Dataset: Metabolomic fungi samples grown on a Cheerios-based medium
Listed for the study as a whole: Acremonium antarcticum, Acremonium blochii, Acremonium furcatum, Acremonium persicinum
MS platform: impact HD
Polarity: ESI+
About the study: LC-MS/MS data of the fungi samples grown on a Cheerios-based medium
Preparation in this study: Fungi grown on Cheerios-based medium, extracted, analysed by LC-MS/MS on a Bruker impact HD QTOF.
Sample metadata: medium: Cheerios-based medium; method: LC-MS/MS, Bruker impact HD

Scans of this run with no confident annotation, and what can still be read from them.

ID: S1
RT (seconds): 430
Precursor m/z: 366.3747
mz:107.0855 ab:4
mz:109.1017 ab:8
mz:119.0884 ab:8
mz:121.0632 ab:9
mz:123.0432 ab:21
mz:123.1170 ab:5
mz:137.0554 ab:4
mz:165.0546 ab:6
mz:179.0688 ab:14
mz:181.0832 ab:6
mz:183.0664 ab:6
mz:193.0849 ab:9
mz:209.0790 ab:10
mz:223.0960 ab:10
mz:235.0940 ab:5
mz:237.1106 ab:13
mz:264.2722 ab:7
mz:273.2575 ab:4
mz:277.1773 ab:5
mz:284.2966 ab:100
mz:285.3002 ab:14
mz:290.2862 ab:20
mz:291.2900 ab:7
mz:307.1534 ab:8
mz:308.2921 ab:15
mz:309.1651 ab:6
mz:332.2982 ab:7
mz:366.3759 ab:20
Composition C24H48NO+; not identified further.

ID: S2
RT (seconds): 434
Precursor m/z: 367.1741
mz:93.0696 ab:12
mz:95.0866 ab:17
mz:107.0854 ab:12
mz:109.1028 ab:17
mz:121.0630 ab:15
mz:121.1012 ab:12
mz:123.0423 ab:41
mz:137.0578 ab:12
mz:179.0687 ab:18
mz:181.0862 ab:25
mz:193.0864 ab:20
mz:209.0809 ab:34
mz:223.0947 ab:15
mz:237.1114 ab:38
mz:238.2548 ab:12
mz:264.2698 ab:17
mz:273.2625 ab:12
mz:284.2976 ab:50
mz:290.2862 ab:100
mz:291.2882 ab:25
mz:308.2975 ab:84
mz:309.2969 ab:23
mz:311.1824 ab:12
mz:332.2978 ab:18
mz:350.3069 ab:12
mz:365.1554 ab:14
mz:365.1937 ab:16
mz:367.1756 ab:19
Ion formula probably C17H28NaO7+. This spectrum alone may not be enough to confirm it.

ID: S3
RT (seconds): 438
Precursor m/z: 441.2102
mz:121.0627 ab:56 [C6H10NaO+]
mz:123.0435 ab:100
mz:137.0592 ab:43 [C6H10NaO2+]
mz:165.0552 ab:33 [C9H9O3+]
mz:181.0489 ab:25 [C7H10NaO4+]
mz:181.0844 ab:69 [C8H14NaO3+]
mz:183.0635 ab:38 [C7H12NaO4+]
mz:193.0849 ab:68 [C9H14NaO3+]
mz:195.1011 ab:53 [C9H16NaO3+]
mz:197.0815 ab:56 [C10H13O4+]
mz:209.0813 ab:40 [C11H13O4+]
mz:211.0931 ab:26
mz:223.0967 ab:56 [C10H16NaO4+]
mz:235.1344 ab:22 [C14H19O3+]
mz:237.1107 ab:66 [C11H18NaO4+]
mz:237.1477 ab:35 [C12H22NaO3+]
mz:239.0891 ab:23
mz:249.1121 ab:26 [C12H18NaO4+ loss of C8H16O5]
mz:251.0893 ab:20
mz:251.1284 ab:49
mz:255.1221 ab:52 [C11H20NaO5+ loss of C9H14O4]
mz:267.1207 ab:41
mz:295.1513 ab:34
mz:309.1311 ab:19
mz:311.1448 ab:30
mz:313.1628 ab:28
mz:439.2309 ab:54
mz:439.3788 ab:29
Ion C20H34NaO9+, likely [M+Na]+ of C20H34O9; structure open. This scan alone may not settle the call.

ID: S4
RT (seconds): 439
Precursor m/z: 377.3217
mz:69.0714 ab:33 [C5H9+]
mz:81.0715 ab:39
mz:83.0868 ab:23 [C6H11+]
mz:95.0871 ab:18 [C7H11+]
mz:107.0859 ab:15 [C8H11+]
mz:109.1027 ab:19 [C8H13+]
mz:121.1019 ab:13 [C9H13+]
mz:143.0857 ab:20 [C11H11+]
mz:155.0873 ab:28 [C12H11+]
mz:157.1024 ab:62 [C12H13+]
mz:169.1040 ab:15
mz:171.1195 ab:17
mz:183.1175 ab:56 [C14H15+ loss of C14H26]
mz:195.1167 ab:21
mz:197.1331 ab:22 [C15H17+ loss of C13H24]
mz:199.1487 ab:28 [C15H19+ loss of C13H22]
mz:209.1341 ab:16 [C16H17+ loss of C12H24]
mz:211.1496 ab:43 [C16H19+ loss of C12H22]
mz:213.1669 ab:17
mz:225.1677 ab:25
mz:237.1664 ab:46 [C18H21+ loss of C10H20]
mz:238.1689 ab:16
mz:251.1818 ab:69 [C19H23+ loss of C9H18]
mz:252.1886 ab:100 [C19H24+•]
mz:253.1960 ab:46 [C19H25+ loss of C9H16]
mz:293.2262 ab:16
mz:375.2151 ab:18
mz:377.3191 ab:29 [precursor]
Ion formula probably C28H41+.
Structure candidates, most likely first: 8% CC(C)C(C)C=CC(C)C1CC=C2C3=C(CCC21C)C1(C)CCC(O)CC1=CC3 as [M+H-H2O]+; 7% CC(C)C(C)C=CC(C)C1CCC2C3=CC=C4C=CCCC4(C)C3=CCC21C as [M+H]+; 85% something else

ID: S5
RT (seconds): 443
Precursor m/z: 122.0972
mz:77.0394 ab:4 [C6H5+ loss of C2H7N]
mz:79.0554 ab:21 [C6H7+ loss of C2H5N]
mz:80.0579 ab:4
mz:81.0598 ab:2
mz:81.0721 ab:2
mz:94.0665 ab:3 [C6H8N+ loss of C2H4]
mz:95.0508 ab:2
mz:105.0464 ab:6
mz:106.0666 ab:29 [C7H8N+ loss of CH4]
mz:107.0729 ab:19 [C7H9N+•]
mz:108.0758 ab:2
mz:120.0829 ab:10
mz:122.0975 ab:100 [precursor]
Ion C8H12N+, likely [M+H]+ of C8H11N; structure open. This scan alone may not settle the call.
Structure candidates for C8H11N [M+H]+, most likely first: 17% 2,4,6-Trimethylpyridine, Cc1cc(C)nc(C)c1; 3% 3,5-Xylidine, Cc1cc(C)cc(N)c1; 3% 2,3-Xylidine, Cc1cccc(N)c1C; 3% 2,4-Dimethylaniline, Cc1ccc(N)c(C)c1; 74% something else

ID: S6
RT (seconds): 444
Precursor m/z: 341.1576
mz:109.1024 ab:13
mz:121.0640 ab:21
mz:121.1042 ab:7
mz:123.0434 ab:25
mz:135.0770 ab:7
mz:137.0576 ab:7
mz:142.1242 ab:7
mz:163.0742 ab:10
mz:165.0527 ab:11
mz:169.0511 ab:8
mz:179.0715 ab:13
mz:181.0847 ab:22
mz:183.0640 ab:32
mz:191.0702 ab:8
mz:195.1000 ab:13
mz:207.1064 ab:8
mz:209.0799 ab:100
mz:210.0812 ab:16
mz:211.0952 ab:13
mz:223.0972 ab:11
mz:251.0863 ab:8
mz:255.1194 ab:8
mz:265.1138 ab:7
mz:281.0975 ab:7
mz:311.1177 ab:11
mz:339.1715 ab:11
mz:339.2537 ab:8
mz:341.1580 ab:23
Neutral losses: C6H10O4 to 195.1000. Fragments with one fitting formula: 109.1024 C8H13+.

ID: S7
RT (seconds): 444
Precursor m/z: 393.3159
mz:69.0710 ab:5 [C5H9+]
mz:83.0867 ab:3
mz:109.1008 ab:6
mz:157.1023 ab:4
mz:171.1169 ab:5
mz:174.1033 ab:3
mz:183.1168 ab:7
mz:197.1340 ab:6 [C15H17+ loss of C13H24O]
mz:211.1486 ab:5 [C16H19+ loss of C12H22O]
mz:213.1270 ab:4
mz:215.1417 ab:5
mz:223.0951 ab:3
mz:223.1479 ab:4
mz:224.1560 ab:6
mz:241.1609 ab:7 [C17H21O+ loss of C11H20]
mz:253.1600 ab:23 [C18H21O+ loss of C10H20]
mz:254.1607 ab:4
mz:267.1772 ab:8 [C19H23O+ loss of C9H18]
mz:268.1839 ab:100 [C19H24O+•]
mz:269.1877 ab:29
mz:270.1893 ab:3
mz:393.3164 ab:44 [precursor]
Ion formula probably C28H41O+. This scan alone may not settle the call.

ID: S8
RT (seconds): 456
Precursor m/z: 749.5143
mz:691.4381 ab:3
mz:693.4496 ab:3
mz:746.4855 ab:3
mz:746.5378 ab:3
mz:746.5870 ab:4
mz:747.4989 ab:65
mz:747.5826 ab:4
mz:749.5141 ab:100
Ranked ion formulas (unconfirmed): C41H75NaO8P+ 0.09.
